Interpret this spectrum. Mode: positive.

{"id": "S1", "precursor": 355.1060, "peak_list": [[163.0382, 13, "C9H7O3+"], [165.0600, 10], [177.0562, 20, "C10H9O3+"], [178.0611, 49], [205.0508, 91, "C11H9O4+"], [206.0563, 65], [217.0513, 11, "C12H9O4+"], [219.0644, 40, "C12H11O4+"], [220.0707, 11], [235.0610, 100, "C12H11O5+"], [236.0624, 20], [245.0466, 12, "C13H9O5+"], [245.0844, 17], [259.0609, 20, "C14H11O5+ loss of C2H8O4"], [265.0748, 11], [273.0789, 18, "C15H13O5+ loss of CH6O4"], [289.0690, 14, "C15H13O6+ loss of CH6O3"], [301.0724, 18, "C16H13O6+ loss of 3 H2O"], [319.0844, 37, "C16H15O7+ loss of 2 H2O"], [320.0877, 11], [337.0920, 33, "C16H17O8+ loss of H2O"], [355.1036, 47, "C16H19O9+ precursor"]]}
Call: Likely Isobiflorin, Cc1cc(=O)c2c(O)cc(O)c(C3OC(CO)C(O)C(O)C3O)c2o1 or a close isomer (C16H18O9, [M+H]+). Observed at 0.6 min.
Candidates for C16H18O9 [M+H]+, with the chance of each: Isobiflorin, Cc1cc(=O)c2c(O)cc(O)c(C3OC(CO)C(O)C(O)C3O)c2o1 (0.45); Biflorin, Cc1cc(=O)c2c(O)c(C3OC(CO)C(O)C(O)C3O)c(O)cc2o1 (0.21); other (0.34)

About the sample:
Mass spectrometer: Maxis II HD Bruker q-TOF
This injection: run type: standard; material: 8-(2-hydroxypropan-2-yl)-8,9-dihydrofuro[2,3-h]chromen-2-one
Dataset: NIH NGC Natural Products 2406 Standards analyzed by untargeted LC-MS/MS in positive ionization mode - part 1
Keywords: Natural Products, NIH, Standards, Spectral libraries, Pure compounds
